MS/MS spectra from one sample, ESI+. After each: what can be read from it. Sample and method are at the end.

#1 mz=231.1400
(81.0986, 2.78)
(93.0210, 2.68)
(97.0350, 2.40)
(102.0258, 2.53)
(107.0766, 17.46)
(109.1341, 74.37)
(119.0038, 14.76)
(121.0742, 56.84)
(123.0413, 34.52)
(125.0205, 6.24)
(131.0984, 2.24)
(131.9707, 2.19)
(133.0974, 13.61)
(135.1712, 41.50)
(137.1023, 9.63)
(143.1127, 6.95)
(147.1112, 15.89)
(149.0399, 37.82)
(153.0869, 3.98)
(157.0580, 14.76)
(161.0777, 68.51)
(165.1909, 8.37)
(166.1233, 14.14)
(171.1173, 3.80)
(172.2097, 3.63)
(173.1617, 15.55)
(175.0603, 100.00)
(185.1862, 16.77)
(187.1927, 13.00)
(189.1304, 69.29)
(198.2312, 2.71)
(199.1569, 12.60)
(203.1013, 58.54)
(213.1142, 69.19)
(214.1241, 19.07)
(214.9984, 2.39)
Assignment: Losses from the precursor: C2H2O to 189.1304. It comes off at 9.0 min.

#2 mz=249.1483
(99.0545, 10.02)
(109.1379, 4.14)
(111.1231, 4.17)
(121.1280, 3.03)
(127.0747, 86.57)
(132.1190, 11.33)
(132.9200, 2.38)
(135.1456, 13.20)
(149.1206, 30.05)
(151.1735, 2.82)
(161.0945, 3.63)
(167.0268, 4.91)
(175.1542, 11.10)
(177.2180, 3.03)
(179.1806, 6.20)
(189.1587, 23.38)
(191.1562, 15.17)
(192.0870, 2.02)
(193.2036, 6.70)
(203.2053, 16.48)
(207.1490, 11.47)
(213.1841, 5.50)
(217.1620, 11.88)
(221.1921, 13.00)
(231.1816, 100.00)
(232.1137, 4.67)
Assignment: Best ion formula, uncertain: C15H21O3+. Some main peaks are unassigned, so the spectrum may be mixed. It comes off at 9.0 min.

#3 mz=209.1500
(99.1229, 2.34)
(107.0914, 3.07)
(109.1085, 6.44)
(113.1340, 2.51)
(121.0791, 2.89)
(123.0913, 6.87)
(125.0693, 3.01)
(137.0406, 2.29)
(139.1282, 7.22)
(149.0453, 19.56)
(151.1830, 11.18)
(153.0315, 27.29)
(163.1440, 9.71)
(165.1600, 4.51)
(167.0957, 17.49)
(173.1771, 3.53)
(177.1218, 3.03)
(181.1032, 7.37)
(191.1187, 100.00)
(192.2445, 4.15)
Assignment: Low-mass fragments fit 163.1440 C7H19N2O2+. It comes off at 9.2 min.

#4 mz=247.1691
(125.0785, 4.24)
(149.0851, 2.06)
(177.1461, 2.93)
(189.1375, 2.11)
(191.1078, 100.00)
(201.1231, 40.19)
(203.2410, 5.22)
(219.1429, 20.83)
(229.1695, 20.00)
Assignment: Losses from the precursor: C4H8 to 191.1078. The ion is C16H23O2+. A better scan would help confirm this. It comes off at 9.3 min.

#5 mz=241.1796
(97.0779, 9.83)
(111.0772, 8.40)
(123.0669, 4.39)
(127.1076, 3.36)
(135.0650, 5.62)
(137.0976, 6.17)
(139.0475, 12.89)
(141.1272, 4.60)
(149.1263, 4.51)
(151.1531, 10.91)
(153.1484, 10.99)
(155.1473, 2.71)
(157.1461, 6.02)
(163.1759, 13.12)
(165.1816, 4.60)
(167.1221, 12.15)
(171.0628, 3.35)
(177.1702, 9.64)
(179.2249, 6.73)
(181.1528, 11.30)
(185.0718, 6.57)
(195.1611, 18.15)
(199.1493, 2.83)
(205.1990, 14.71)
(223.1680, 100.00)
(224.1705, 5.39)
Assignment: Losses from the precursor: H2O to 223.1680. Peaks explained: 223.1680 C14H23O2+, 141.1272 C9H17O+. The ion is C14H25O3+. It comes off at 9.4 min.

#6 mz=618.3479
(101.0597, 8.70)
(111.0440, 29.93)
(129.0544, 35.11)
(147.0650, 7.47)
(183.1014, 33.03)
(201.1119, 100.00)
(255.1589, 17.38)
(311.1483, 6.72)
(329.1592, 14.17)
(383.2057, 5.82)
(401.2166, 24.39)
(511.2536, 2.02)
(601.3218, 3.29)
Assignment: [M+NH4]+ of C30H48O12, probably (AA-BD)3 cyclic, O=C1CCCCC(=O)OCCCCOC(=O)CCCCC(=O)OCCCCOC(=O)CCCCC(=O)OCCCCO1. Likely class: Carboxylic acids and derivatives. Estimated probability 0.82. It comes off at 9.4 min.
Chance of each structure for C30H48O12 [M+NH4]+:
- (AA-BD)3 cyclic, O=C1CCCCC(=O)OCCCCOC(=O)CCCCC(=O)OCCCCOC(=O)CCCCC(=O)OCCCCO1 (82%)
- other (18%)

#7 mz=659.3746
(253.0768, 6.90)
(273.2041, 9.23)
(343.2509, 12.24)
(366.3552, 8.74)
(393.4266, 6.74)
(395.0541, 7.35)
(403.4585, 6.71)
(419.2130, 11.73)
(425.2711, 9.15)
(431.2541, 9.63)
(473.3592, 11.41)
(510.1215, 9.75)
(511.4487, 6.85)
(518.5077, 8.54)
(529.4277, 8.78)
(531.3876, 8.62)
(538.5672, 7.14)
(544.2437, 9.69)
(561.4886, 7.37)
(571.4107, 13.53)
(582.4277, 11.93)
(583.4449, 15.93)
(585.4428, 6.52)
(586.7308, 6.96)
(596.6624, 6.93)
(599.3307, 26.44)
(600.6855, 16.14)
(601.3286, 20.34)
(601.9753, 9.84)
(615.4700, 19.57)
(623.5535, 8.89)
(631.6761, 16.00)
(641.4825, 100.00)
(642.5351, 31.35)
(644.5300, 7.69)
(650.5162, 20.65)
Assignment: The ion is C32H55N2O12+. Another ion of the same compound would help confirm this. Some main peaks are unassigned, so the spectrum may be mixed. It comes off at 9.4 min.

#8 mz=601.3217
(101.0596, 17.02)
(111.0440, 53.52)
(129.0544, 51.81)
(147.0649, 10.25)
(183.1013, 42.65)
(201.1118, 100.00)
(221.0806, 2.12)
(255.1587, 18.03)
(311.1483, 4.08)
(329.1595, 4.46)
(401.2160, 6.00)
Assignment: [M+H]+ of C30H48O12, probably (AA-BD)3 cyclic, O=C1CCCCC(=O)OCCCCOC(=O)CCCCC(=O)OCCCCOC(=O)CCCCC(=O)OCCCCO1. Likely class: Carboxylic acids and derivatives. Estimated probability 0.81. It comes off at 9.5 min.
Chance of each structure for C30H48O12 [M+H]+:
- (AA-BD)3 cyclic, O=C1CCCCC(=O)OCCCCOC(=O)CCCCC(=O)OCCCCOC(=O)CCCCC(=O)OCCCCO1 (81%)
- other (19%)

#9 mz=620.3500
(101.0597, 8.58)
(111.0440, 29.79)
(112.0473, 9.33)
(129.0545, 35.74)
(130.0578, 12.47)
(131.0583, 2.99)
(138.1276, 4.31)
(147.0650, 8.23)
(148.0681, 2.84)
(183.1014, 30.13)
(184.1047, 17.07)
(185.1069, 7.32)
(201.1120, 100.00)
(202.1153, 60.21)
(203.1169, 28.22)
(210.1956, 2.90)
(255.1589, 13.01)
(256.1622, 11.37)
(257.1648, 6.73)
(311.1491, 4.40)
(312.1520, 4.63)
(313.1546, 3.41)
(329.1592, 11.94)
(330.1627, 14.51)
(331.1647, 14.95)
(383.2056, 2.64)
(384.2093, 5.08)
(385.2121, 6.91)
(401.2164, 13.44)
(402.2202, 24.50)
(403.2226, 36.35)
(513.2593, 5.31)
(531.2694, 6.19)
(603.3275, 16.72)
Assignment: Low-mass fragments fit 129.0545 C6H9O3+, 111.0440 C6H7O2+, 101.0597 C5H9O2+. It comes off at 9.5 min.

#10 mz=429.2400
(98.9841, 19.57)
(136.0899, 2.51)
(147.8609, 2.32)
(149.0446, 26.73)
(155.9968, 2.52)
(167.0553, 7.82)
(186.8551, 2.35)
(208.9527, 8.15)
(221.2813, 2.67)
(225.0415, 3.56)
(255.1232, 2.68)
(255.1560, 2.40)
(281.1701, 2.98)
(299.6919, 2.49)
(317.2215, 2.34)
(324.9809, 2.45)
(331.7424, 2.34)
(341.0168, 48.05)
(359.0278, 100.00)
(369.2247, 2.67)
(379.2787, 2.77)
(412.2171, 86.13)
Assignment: Reads as siloxane background ion. Estimated probability 0.95. It comes off at 9.6 min.

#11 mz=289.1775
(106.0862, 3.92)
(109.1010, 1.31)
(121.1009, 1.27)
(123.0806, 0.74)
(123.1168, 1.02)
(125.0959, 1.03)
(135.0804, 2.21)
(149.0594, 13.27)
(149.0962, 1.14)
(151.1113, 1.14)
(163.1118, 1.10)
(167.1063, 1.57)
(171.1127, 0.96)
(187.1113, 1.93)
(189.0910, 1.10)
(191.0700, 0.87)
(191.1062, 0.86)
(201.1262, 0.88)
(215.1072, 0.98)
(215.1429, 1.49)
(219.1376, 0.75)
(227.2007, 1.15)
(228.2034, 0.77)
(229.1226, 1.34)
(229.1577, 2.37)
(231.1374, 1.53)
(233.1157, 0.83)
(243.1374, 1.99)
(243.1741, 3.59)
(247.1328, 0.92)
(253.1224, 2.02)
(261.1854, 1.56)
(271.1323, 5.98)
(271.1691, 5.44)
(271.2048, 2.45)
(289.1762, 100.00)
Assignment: Low-mass fragments fit 149.0962 C10H13O+, 135.0804 C9H11O+, 121.1009 C9H13+, 109.1010 C8H13+, 106.0862 C4H12NO2+. It comes off at 9.7 min.

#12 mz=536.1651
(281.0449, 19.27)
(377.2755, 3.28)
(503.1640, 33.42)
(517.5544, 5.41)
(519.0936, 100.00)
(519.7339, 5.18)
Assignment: Reads as siloxane background ion. A better scan would help confirm this. Estimated probability 0.93. It comes off at 9.7 min.

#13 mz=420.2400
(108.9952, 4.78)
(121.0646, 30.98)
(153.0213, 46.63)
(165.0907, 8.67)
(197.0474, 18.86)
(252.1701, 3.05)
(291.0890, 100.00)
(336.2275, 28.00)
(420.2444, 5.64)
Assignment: Fragments: 291.0890 C12H19O6S+, 153.0213 C4H9O4S+, 121.0646 C8H9O+. [M+NH4]+ of C20H34O6S, probably entsufon, CC(C)(C)CC(C)(C)c1ccc(OCCOCCOCCS(=O)(=O)O)cc1. Likely class: Benzene and substituted derivatives. Estimated probability 0.81. It comes off at 9.9 min.
Chance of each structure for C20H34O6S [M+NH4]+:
- entsufon, CC(C)(C)CC(C)(C)c1ccc(OCCOCCOCCS(=O)(=O)O)cc1 (81%)
- other (19%)

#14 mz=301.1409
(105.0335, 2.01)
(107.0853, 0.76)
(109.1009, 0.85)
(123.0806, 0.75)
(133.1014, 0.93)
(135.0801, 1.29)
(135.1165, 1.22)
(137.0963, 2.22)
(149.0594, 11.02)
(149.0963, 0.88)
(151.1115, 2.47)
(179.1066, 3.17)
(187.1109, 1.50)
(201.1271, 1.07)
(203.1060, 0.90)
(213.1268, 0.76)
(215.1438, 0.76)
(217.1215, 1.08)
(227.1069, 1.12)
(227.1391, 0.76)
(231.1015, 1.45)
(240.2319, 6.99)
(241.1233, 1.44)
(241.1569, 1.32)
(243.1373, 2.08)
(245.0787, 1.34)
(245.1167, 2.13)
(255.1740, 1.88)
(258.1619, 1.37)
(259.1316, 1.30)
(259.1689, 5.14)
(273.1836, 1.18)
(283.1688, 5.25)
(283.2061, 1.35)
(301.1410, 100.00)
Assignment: Losses from the precursor: C2H2O to 259.1316, C4H8 to 245.0787. Best ion formula, uncertain: C16H22NaO4+. Estimated probability 0.83. It comes off at 9.9 min.

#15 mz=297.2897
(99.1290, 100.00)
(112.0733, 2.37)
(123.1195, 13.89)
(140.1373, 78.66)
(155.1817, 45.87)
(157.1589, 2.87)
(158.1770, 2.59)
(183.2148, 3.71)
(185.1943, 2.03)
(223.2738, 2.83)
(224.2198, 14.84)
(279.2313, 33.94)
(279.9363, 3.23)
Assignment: The ion is C18H37N2O+. A better scan would help confirm this. Some main peaks are unassigned, so the spectrum may be mixed. It comes off at 10.0 min.

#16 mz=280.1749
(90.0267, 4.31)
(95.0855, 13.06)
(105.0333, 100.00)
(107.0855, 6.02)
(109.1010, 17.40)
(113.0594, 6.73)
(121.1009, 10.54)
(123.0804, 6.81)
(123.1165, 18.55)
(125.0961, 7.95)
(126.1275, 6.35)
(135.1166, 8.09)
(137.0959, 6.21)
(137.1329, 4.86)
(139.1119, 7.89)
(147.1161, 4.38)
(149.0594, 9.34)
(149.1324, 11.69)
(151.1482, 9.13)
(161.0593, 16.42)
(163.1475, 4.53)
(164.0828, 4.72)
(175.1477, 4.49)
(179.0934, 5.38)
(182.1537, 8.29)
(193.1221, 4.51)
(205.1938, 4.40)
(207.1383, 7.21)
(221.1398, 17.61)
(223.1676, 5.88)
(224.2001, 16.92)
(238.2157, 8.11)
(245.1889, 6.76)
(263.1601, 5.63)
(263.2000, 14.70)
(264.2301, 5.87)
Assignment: Best ion formula, uncertain: C12H26NO6+. The call may need more than this one scan. Estimated probability 0.55. It comes off at 10.0 min.
Chance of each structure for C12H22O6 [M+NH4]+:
- CCOC(=O)CCCCC(=O)OCCOCCO (in silico) (10%)
- other (90%)

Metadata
Species: Homo sapiens
Mass spectrometer: LTQ Orbitrap Velos
Sample: material: primary human airway epithelial cells; extract: MPLEx chloroform/methanol, organic phase; treatment: icMERS-CoV infection; time: 0 h; method: lipidomics, positive mode, LTQ Orbitrap Velos, HSS T3 column
Title: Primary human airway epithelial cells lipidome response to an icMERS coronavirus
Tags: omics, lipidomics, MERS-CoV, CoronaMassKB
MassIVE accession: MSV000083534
